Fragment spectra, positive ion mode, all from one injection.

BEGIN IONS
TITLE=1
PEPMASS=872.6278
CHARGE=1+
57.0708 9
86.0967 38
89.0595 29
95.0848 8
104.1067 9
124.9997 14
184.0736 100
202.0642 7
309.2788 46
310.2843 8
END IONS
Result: Small ions: 104.1067 C5H14NO+, 95.0848 C7H11+, 89.0595 C4H9O2+, 86.0967 C5H12N+. Possible markers: 89.0595 (polyethylene glycol unit). It comes off at 7.0 min.

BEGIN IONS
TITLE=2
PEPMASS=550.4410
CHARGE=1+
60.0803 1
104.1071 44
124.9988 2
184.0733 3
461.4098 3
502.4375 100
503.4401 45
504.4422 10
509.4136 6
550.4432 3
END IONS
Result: Losses from the precursor: CH4S to 502.4375. Small ions: 104.1071 C5H14NO+. Possible markers: 104.1071 (choline). It comes off at 7.0 min.

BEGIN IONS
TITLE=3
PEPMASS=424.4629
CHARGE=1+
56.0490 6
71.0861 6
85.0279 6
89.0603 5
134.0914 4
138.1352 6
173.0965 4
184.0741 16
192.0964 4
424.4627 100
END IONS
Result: Small ions: 89.0603 C4H9O2+, 85.0279 C4H5O2+, 71.0861 C5H11+, 56.0490 C3H6N+. Possible markers: 89.0603 (polyethylene glycol unit). It comes off at 7.0 min.

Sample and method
Sample origin: Tunicata
Instrument: 6545 Q-TOF LC/MS
Study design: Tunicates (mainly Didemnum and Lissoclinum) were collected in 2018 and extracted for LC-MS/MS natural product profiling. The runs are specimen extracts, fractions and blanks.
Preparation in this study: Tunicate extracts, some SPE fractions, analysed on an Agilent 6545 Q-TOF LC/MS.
Material: tunicate
Method: Agilent 6545 Q-TOF LC/MS
Project: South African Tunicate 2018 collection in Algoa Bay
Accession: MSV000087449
